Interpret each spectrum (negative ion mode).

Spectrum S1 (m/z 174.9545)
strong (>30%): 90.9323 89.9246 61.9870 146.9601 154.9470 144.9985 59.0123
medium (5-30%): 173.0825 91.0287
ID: Likely inorganic or metal-containing ion. Estimated probability 0.80. It comes off at 387 s. Collision energy 24.

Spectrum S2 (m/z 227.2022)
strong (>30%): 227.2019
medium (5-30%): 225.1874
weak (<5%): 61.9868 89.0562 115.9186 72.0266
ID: Composition C14H27O2-; not identified further. It comes off at 388 s. Collision energy 24.

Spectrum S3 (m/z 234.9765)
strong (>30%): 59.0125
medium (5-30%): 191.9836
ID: Ranked ion formulas (unconfirmed): C3H9O8P2- (score 0.09, explains 48%). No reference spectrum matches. It comes off at 388 s. Collision energy 24.

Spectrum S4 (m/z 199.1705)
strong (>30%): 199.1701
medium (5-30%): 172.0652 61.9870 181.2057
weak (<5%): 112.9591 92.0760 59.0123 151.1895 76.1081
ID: Tentative composition C12H23O2-. It comes off at 389 s. Collision energy 24.

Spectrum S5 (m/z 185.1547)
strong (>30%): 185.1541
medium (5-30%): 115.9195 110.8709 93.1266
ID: Tentative composition C11H21O2-. It comes off at 389 s. Collision energy 24.

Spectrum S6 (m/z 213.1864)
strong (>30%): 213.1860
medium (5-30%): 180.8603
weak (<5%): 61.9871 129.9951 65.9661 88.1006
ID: Tentative composition C13H25O2-. This scan alone may not settle the call. It comes off at 390 s. Collision energy 24.

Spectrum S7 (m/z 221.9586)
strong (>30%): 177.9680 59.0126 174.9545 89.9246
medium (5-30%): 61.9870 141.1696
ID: Likely inorganic or metal-containing ion. Estimated probability 0.80. It comes off at 390 s. Collision energy 24.

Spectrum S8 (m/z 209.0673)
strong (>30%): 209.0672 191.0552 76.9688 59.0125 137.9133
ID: Likely inorganic or metal-containing ion. This scan alone may not settle the call. Estimated probability 0.78. It comes off at 390 s. Collision energy 24.

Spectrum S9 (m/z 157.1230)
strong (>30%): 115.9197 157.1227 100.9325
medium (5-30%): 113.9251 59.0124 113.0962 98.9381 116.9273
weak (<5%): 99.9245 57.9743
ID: Tentative composition C9H17O2-. Much of the strong signal is not assigned to this ion. It comes off at 390 s. Collision energy 24.

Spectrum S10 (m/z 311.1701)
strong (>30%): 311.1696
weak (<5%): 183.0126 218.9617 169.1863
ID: Tentative composition C17H27O3S-. This scan alone may not settle the call. It comes off at 391 s. Collision energy 24.

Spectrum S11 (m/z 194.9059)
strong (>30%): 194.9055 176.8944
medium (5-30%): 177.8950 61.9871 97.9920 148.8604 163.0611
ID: Likely inorganic or metal-containing ion. Estimated probability 0.80. It comes off at 391 s. Collision energy 24.

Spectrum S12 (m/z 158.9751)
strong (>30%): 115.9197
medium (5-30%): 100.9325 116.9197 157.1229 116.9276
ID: Likely inorganic or metal-containing ion. Estimated probability 0.80. It comes off at 392 s. Collision energy 24.

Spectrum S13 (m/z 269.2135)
strong (>30%): 269.2131 [precursor] 59.0126 [C2H3O2-]
medium (5-30%): 267.2346 237.8719 230.9693
ID: Tentative composition C16H29O3-. This scan alone may not settle the call. Estimated probability 0.70. The spectrum may be mixed. It comes off at 392 s. Collision energy 24.

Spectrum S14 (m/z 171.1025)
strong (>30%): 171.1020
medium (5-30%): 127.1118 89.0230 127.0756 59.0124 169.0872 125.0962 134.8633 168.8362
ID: Tentative composition C9H15O3-. This scan alone may not settle the call. The spectrum may be mixed. It comes off at 394 s. Collision energy 24.

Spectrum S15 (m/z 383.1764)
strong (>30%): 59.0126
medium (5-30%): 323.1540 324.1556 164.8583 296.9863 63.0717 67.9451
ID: Precursor loses C2H4O2 to 323.1540. Ranked ion formulas (unconfirmed): C25H23N2O2- (score 0.21, explains 61%). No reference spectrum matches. It comes off at 395 s. Collision energy 24.

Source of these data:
Source: Homo sapiens
MS platform: Thermo Q Exactive Orbitrap
Study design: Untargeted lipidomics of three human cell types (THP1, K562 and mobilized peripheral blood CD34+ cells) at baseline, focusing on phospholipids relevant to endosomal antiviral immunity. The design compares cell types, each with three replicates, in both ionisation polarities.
Run details: strain: K562; material: cultured cells; genotype: IFITM3 overexpression; chromatography: Reversed phase; ACQUITY UPLC HSS T3 (150 x 2.1mm,1.8um); group: K562 Oe-IFITM3
Data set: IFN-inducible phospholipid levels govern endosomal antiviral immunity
